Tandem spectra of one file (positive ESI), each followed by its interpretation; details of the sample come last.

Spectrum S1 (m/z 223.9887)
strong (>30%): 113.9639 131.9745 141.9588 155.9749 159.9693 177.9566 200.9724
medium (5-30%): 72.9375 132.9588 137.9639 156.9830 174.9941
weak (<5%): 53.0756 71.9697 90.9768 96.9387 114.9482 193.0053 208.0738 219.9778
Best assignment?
Likely inorganic or metal-containing ion. Elutes at 6.2 min.

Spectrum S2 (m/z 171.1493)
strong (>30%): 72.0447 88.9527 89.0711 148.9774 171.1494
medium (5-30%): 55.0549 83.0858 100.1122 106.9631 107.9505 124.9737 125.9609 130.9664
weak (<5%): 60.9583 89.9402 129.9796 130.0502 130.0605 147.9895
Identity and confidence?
Likely formula C9H18N2O ([M+H]+, ion C9H19N2O+). Elutes at 6.1 min.

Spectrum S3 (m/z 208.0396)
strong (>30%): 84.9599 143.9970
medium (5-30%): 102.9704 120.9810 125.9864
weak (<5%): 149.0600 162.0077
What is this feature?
Probably not a sample metabolite as such: calcium adduct ion, CaC7H10N3O2+. Elutes at 6.1 min.

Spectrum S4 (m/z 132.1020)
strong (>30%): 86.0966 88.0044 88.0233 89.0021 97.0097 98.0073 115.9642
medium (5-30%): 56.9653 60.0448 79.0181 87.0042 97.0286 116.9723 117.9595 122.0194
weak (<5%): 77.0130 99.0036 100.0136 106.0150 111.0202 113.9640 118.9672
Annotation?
The ion is C6H14NO2+. Some main peaks are unassigned, so the spectrum may be mixed. Elutes at 5.8 min.

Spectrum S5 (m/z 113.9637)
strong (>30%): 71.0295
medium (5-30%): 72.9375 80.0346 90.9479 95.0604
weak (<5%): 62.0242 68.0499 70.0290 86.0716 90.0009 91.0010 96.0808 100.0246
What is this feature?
Probably not a sample metabolite as such: iron adduct ion, FeC2H4NO+. This scan alone may not settle the call. Elutes at 6.0 min.

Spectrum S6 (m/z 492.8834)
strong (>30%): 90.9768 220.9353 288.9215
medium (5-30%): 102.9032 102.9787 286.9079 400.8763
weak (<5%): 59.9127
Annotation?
Likely inorganic or metal-containing ion. Elutes at 6.0 min.

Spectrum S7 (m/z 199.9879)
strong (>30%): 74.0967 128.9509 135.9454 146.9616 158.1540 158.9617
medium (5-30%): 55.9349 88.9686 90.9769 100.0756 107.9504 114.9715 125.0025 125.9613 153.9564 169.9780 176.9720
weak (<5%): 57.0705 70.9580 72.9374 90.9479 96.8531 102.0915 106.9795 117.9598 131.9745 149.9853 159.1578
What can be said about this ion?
Probably not a sample metabolite as such: iron adduct ion, FeC5H8N2O3+. Elutes at 6.1 min.

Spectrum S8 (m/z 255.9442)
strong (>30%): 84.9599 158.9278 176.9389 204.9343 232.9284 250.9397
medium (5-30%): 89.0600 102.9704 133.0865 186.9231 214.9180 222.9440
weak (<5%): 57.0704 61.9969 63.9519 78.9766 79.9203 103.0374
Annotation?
Likely inorganic or metal-containing ion. Elutes at 5.9 min.

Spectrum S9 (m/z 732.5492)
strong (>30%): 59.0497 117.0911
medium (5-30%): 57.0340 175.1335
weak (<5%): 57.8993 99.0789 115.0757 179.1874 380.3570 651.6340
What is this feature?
[M+NH4]+ of C36H74O13, probably PPG (12), CC(O)COC(C)COC(C)COC(C)COC(C)COC(C)COC(C)COC(C)COC(C)COC(C)COC(C)COC(C)CO. Class: Organooxygen compounds. Elutes at 5.9 min.
Annotated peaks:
  57.0340 C3H5O+
  59.0497 C3H7O+
  117.0911 C6H13O2+
  175.1335 C9H19O3+
Candidates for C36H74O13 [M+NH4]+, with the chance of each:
  PPG (12), CC(O)COC(C)COC(C)COC(C)COC(C)COC(C)COC(C)COC(C)COC(C)COC(C)COC(C)COC(C)CO (0.80)
  not listed (0.20)

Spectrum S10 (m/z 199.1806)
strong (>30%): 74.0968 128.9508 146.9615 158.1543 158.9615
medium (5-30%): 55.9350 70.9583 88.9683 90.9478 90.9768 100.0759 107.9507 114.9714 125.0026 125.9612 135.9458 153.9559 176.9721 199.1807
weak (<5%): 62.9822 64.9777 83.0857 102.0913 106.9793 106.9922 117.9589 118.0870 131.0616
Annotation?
Best ion formula, uncertain: C11H23N2O+. Some main peaks are unassigned, so the spectrum may be mixed. Elutes at 6.3 min.

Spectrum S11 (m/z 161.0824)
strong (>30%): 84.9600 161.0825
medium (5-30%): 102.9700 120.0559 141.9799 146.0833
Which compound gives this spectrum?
The ion is C8H9N4+. This scan alone may not settle the call. Elutes at 5.9 min.

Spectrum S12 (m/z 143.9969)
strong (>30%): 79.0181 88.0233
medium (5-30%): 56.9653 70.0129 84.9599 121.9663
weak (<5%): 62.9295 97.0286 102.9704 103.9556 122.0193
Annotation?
Likely inorganic or metal-containing ion. This scan alone may not settle the call. Elutes at 6.0 min.

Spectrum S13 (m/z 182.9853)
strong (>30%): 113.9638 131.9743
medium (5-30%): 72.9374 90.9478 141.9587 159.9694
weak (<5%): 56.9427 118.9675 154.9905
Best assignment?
Likely inorganic or metal-containing ion. Elutes at 6.2 min.

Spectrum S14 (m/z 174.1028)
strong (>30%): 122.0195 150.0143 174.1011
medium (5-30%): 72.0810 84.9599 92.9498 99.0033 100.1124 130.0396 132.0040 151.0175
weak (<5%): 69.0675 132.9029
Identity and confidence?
No annotation. Elutes at 6.1 min.

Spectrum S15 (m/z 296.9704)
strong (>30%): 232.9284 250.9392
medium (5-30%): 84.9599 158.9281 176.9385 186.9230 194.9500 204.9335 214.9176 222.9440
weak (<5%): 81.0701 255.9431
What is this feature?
Likely inorganic or metal-containing ion. Elutes at 5.8 min.

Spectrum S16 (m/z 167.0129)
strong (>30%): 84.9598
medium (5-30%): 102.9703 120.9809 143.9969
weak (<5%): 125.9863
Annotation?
Likely inorganic or metal-containing ion. Elutes at 6.2 min.

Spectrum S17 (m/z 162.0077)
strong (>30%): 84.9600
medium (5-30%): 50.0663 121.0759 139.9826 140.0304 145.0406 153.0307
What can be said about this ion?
Likely inorganic or metal-containing ion. Elutes at 6.3 min.

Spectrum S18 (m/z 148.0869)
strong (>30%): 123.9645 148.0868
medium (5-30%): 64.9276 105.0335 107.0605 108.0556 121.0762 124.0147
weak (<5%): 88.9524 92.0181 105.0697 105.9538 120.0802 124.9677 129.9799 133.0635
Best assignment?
Best ion formula, uncertain: C8H10N3+. This scan alone may not settle the call. Elutes at 6.1 min.

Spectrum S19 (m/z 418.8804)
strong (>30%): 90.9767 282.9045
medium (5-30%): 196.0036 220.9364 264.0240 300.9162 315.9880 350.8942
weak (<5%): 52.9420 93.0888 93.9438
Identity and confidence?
Likely inorganic or metal-containing ion. Elutes at 6.2 min.

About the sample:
Run details: a blank or control run
